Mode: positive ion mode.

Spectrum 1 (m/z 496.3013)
{"data": [[184.0725, 100], [110.0670, 16], [185.0768, 15], [186.1033, 15], [289.0679, 13], [203.0229, 12], [325.1086, 12], [246.0819, 12], [387.1994, 12], [481.2437, 12], [104.1004, 11], [232.0697, 11, "C9H15NO4P+"], [318.1556, 11], [479.1548, 11], [96.0750, 10], [348.2199, 10], [156.0744, 10], [227.0760, 10, "C10H13NO5+•"], [228.0473, 10], [189.1444, 10], [113.9995, 10], [180.0992, 10, "C10H14NO2+"], [255.1519, 9], [125.0010, 9], [256.0538, 9, "C7H15NO7P+"], [132.0770, 9], [255.0890, 9], [462.4053, 9], [83.0804, 9], [197.1249, 9], [205.0963, 9, "C9H18O3P+"], [237.0719, 9, "C12H13O5+"], [246.1057, 9, "C7H21NO6P+"], [343.2710, 9], [297.1668, 8], [315.0931, 8]]}
Annotation: Ion formula probably C23H47NO8P+. Likely class: Glycerophospholipids. Estimated probability 0.65. RT = 255 s

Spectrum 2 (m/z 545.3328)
{"data": [[176.1037, 100, "C9H12N4+•"], [337.1009, 37], [178.1214, 24, "C11H16NO+"], [289.1880, 21, "C17H25N2O2+"], [317.1882, 17], [116.0664, 14], [109.0963, 10], [291.1989, 8, "C12H27N4O4+"], [190.0429, 8, "C5H8N3O5+"], [233.0823, 7], [327.1949, 7], [319.2042, 7, "C23H27O+"], [293.1316, 7], [177.1072, 7], [99.0368, 6], [290.1960, 6], [543.3343, 6], [229.1385, 6], [206.1364, 5, "C9H20NO4+"], [283.1478, 5], [297.1151, 5, "C12H17N4O5+"], [133.0987, 5, "C10H13+"], [163.1201, 5, "C10H15N2+"], [230.1607, 5], [326.1512, 5], [416.2206, 5], [338.1011, 5], [95.0403, 5], [147.0161, 5], [178.0120, 5], [336.2033, 5, "C21H26N3O+"], [448.2391, 5, "C23H34N3O6+ (C6H11N lost)"], [150.0591, 5], [289.0791, 5, "C14H13N2O5+"], [293.1666, 5, "C12H25N2O6+"], [330.1286, 5]]}
Annotation: Likely formula C29H44N4O6 ([M+H]+, ion C29H45N4O6+). A better scan would help confirm this. Estimated probability 0.72. RT = 257 s

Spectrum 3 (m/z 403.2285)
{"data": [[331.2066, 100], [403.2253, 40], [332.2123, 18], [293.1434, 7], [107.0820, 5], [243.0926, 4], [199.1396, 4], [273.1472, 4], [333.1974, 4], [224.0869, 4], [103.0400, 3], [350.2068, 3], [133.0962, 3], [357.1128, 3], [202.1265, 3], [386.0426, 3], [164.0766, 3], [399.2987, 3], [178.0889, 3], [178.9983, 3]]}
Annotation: Likely formula C18H36O8 ([M+Na]+, ion C18H36NaO8+). A better scan would help confirm this. Estimated probability 0.79. RT = 258 s.
Possible structures for C18H36O8 [M+Na]+ (probability): 23% CC(O)COC(C)COC(C)COC(C)COC(C)COCCC(=O)O; 9% CCC(C)COCCOCCOCCOCCOCCOCCC(=O)O; 68% something else

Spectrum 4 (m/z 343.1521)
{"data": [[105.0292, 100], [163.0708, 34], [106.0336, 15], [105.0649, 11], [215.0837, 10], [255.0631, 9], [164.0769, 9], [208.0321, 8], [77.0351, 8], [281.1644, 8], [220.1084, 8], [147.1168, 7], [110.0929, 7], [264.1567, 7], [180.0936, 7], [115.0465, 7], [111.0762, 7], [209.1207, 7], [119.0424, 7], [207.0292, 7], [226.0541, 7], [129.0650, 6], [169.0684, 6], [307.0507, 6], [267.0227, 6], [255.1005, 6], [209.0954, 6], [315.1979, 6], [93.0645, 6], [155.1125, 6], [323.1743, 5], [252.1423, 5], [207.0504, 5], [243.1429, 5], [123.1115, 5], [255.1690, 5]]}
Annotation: Composition C20H23O5+; not identified further. Much of the strong signal is not assigned to this ion. RT = 259 s

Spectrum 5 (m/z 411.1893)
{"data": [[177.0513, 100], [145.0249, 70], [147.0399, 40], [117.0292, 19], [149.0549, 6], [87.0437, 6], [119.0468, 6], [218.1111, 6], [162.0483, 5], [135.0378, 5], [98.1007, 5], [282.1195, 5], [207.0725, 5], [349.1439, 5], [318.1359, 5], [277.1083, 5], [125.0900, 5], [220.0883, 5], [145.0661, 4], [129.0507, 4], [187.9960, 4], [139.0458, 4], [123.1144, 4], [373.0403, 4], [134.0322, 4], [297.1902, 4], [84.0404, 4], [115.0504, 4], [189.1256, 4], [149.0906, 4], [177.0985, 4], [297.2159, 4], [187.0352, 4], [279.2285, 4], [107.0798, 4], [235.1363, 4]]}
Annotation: Ion formula probably C23H27N2O5+. A better scan would help confirm this. RT = 262 s

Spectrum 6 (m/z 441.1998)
{"data": [[177.0517, 100, "C10H9O3+ feruloyl acylium"], [145.0254, 52], [178.0550, 14], [117.0278, 9, "C3H5N2O3+"], [146.0293, 4], [149.0586, 4]]}
Annotation: Likely Diferuloyl putrescine, COc1cc(C=CC(=O)NCCCCNC(=O)C=Cc2ccc(O)c(OC)c2)ccc1O (C24H28N2O6, [M+H]+). Likely class: Cinnamic acids and derivatives. Estimated probability 0.80. RT = 262 s.
Possible structures for C24H28N2O6 [M+H]+ (probability): 80% Diferuloyl putrescine, COc1cc(C=CC(=O)NCCCCNC(=O)C=Cc2ccc(O)c(OC)c2)ccc1O; 20% something else

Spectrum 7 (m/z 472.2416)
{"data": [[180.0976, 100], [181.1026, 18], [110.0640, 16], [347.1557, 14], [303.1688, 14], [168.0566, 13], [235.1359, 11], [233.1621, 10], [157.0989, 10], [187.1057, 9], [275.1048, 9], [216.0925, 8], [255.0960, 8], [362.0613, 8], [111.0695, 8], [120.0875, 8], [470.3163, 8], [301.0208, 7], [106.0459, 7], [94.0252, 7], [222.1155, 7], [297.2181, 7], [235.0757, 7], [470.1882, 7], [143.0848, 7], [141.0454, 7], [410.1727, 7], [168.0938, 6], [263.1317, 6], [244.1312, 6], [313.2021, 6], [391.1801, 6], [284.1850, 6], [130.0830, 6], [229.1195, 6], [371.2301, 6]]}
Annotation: Small ions: 157.0989 C12H13+, 143.0848 C11H11+. RT = 262 s

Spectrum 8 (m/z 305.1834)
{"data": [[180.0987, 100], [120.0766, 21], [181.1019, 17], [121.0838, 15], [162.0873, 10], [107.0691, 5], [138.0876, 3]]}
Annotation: Small ions: 121.0838 C5H13O3+. Ranked ion formulas (unconfirmed): C17H25N2O3+ 0.12. RT = 269 s

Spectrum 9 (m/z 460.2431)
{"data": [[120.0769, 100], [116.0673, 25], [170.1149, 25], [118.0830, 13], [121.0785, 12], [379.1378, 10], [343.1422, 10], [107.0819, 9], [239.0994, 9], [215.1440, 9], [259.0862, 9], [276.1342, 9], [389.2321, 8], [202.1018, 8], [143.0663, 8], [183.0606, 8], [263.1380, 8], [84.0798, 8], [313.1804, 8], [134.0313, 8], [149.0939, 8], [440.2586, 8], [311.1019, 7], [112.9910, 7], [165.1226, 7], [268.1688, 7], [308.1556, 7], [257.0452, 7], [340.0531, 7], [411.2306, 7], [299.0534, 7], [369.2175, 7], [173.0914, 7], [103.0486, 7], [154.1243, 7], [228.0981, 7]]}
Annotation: Small ions: 103.0486 C3H7N2O2+, 84.0798 C5H10N+. RT = 270 s

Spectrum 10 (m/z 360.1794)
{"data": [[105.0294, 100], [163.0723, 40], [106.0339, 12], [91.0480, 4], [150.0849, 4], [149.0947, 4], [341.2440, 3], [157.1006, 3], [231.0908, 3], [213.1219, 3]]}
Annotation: Ion formula probably C20H26NO5+. A better scan would help confirm this. Much of the strong signal is not assigned to this ion. RT = 272 s

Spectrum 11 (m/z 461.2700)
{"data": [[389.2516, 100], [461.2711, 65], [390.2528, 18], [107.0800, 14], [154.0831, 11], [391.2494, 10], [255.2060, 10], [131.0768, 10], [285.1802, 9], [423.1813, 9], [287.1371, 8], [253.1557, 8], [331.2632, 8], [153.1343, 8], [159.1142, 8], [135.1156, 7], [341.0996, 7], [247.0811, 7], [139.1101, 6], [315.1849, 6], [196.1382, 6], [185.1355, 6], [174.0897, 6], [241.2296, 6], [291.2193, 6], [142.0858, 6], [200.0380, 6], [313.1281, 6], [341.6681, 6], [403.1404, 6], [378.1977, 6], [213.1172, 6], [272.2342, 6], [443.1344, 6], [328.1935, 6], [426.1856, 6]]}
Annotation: Small ions: 135.1156 C10H15+, 107.0800 C3H11N2O2+. RT = 278 s

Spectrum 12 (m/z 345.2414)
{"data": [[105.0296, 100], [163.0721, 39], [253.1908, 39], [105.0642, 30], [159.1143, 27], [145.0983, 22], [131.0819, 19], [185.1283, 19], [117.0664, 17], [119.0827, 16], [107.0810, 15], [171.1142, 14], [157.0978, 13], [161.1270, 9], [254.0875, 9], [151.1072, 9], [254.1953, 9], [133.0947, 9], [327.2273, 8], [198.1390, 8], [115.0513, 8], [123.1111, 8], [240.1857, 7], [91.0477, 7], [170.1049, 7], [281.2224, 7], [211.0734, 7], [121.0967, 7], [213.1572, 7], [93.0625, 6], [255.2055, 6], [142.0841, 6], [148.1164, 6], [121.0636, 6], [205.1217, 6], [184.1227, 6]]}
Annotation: Likely formula C22H32O3 ([M+H]+, ion C22H33O3+). Much of the strong signal is not assigned to this ion. RT = 279 s

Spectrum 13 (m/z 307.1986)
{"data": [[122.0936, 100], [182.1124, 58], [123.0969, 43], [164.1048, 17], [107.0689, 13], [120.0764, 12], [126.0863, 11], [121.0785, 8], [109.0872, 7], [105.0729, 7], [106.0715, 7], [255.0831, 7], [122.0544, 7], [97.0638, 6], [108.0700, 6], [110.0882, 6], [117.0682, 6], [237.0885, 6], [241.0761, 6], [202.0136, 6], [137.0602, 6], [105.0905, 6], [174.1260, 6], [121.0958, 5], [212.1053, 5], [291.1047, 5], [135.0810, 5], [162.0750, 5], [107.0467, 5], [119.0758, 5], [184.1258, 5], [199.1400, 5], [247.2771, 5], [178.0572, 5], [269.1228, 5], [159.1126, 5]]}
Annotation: Small ions: 174.1260 C12H16N+, 117.0682 C9H9+, 107.0689 C4H11O3+, 105.0905 C5H13O2+. RT = 279 s

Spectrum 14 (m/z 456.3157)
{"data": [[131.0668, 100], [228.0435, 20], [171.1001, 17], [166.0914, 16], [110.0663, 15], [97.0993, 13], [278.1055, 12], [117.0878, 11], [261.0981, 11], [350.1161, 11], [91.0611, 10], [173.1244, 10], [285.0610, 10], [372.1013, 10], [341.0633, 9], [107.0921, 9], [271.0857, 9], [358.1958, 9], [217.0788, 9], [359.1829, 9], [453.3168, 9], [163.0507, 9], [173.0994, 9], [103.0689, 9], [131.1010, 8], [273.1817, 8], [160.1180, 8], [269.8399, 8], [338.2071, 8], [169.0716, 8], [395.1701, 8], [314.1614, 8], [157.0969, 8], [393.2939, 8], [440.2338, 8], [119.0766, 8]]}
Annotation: Ion formula probably C21H46NO9+. Another ion of the same compound would help confirm this. Much of the strong signal is not assigned to this ion. RT = 280 s

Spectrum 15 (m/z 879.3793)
{"data": [[615.2347, 100], [177.0501, 78, "C8H7N3O2+•"], [439.1804, 51], [411.1939, 25], [616.2299, 23], [323.0862, 23], [324.0891, 14, "C11H18NO10+"], [617.2478, 14, "C39H37O7+"], [588.2395, 11], [263.1354, 10, "C14H19N2O3+"], [414.3020, 10], [587.2476, 9], [440.1937, 9], [565.2560, 9], [145.0241, 8], [437.2389, 8, "C26H33N2O4+"], [412.1915, 7, "C20H30NO8+"], [362.0190, 7], [189.0341, 7, "C2H9N2O8+"], [178.0526, 7], [271.0736, 7], [870.8251, 7], [326.0899, 7, "C20H12N3O2+"], [413.3065, 7, "C21H41N4O4+"], [522.2536, 7, "C29H36N3O6+"], [650.3536, 6], [879.3718, 6, "C48H55N4O12+ precursor"], [386.2560, 6, "C26H32N3+"], [571.2446, 6], [321.1550, 6, "C20H21N2O2+"], [659.2206, 6], [613.2961, 6], [389.2170, 6, "C25H29N2O2+"], [548.2615, 6], [116.0640, 6], [442.2054, 6]]}
Annotation: Ion formula probably C48H55N4O12+. A better scan would help confirm this. Estimated probability 0.72. RT = 282 s

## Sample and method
Sample origin: Mus musculus
Mass spectrometer: maXis
Preparation in this study: Feces extracted overnight in 70:30 methanol-water, homogenized; C18 HPLC or UPLC with water-acetonitrile 0.1% formic acid gradient; Bruker maXis qTOF, positive-ion data-dependent MS/MS.
Material: feces
Strain: C57BL/6NHsd
Data set: Letrozole Treated Mice Fecal Metabolome
MassIVE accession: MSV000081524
